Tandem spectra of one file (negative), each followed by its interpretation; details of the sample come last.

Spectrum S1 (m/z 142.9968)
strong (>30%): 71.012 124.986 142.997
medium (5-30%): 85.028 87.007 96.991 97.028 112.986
Neutral losses: H2O to 124.986, CH2O to 112.986, CH2O2 to 96.991. No formula scored well. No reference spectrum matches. Retention time: 0.4 min. Energy setting: 30.

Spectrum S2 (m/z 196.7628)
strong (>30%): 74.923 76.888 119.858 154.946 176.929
Likely inorganic or metal-containing ion. Retention time: 6.9 min. Energy setting: 30.

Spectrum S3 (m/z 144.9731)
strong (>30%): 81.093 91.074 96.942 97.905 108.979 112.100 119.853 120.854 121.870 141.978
Likely inorganic or metal-containing ion. Retention time: 12.9 min. Energy setting: 30.

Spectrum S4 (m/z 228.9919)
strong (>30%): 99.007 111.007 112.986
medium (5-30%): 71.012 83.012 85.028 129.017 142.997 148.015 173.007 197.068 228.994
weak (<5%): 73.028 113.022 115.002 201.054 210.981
Probably not a sample metabolite as such: magnesium adduct ion, MgC9H5N2O2S-. Retention time: 0.5 min. Energy setting: 30.

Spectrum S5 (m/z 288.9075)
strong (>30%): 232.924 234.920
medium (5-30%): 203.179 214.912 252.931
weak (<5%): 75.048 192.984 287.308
Likely inorganic or metal-containing ion. Retention time: 3.3 min. Energy setting: 30.

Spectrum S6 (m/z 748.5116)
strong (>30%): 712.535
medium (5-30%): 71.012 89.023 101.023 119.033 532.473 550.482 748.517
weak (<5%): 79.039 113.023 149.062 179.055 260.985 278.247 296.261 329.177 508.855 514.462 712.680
Probably HexCer 34:2;O3, C40H75NO9, as [M+Cl]-. This ion alone may not settle the call. Retention time: 4.5 min. Energy setting: 30.
Fragment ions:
- m/z 748.517 C40H75ClNO9- precursor
- m/z 712.535 C40H74NO9- loss of HCl
- m/z 550.482 C34H64NO4-
- m/z 532.473 C34H62NO3-

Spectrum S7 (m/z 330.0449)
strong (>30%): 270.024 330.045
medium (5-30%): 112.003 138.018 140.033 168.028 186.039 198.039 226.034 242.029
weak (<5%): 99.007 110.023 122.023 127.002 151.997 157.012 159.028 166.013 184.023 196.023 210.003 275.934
Neutral losses: C2H4O2 to 270.024. No formula scored well. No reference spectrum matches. Retention time: 0.4 min. Energy setting: 30.

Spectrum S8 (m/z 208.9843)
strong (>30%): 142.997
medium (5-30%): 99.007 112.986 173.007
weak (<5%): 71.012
Ion formula probably C6H6ClO6-. This ion alone may not settle the call. Some main peaks are unassigned, so the spectrum may be mixed. Retention time: 0.5 min. Energy setting: 30.

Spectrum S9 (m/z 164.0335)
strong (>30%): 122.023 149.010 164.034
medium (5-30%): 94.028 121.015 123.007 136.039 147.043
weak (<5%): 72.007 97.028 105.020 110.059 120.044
Neutral losses: CO to 136.039, C2H2O to 122.023. No formula scored well. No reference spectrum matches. Retention time: 0.4 min. Energy setting: 30.

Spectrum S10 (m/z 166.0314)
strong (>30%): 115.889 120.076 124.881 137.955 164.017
Likely inorganic or metal-containing ion. Retention time: 4.9 min. Energy setting: 30.

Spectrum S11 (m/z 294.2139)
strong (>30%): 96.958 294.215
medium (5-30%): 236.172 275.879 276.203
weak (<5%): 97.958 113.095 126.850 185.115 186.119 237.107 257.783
The ion is C18H29O3-. The selected precursor is its M+1 isotope peak. Retention time: 0.8 min. Energy setting: 30.

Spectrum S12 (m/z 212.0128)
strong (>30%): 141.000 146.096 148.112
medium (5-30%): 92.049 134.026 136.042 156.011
No formula scored well. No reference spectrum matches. The spectrum may be mixed. Retention time: 6.5 min. Energy setting: 30.

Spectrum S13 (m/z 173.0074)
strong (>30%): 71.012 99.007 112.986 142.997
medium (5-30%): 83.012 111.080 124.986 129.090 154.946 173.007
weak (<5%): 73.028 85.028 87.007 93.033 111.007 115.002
Neutral losses: CH2O to 142.997, C2H4O2 to 112.986, C2H2O3 to 99.007. No formula scored well. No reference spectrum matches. Retention time: 0.4 min. Energy setting: 30.

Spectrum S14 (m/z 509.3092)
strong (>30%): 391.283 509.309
Ranked ion formulas (unconfirmed): C28H45O8- (score 0.49, explains 86%); C22H46N4O7P- (score 0.11, explains 93%). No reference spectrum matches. Retention time: 0.5 min. Energy setting: 30.

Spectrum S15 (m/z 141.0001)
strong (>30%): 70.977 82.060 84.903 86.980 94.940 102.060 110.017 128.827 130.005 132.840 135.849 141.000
Likely inorganic or metal-containing ion. The spectrum may be mixed. Retention time: 7.5 min. Energy setting: 30.

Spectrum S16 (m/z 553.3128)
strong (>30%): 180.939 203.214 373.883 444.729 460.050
Ion formula probably C26H50O10P-. Some main peaks are unassigned, so the spectrum may be mixed. Retention time: 1.9 min. Energy setting: 30.

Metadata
Organism: Homo sapiens
Instrument: Thermo Q Exactive Plus Orbitrap
Sample metadata: time: time point 5; method: CSH, negative mode; material: jejunum lumen supernatant; factor: Time point 5
Title: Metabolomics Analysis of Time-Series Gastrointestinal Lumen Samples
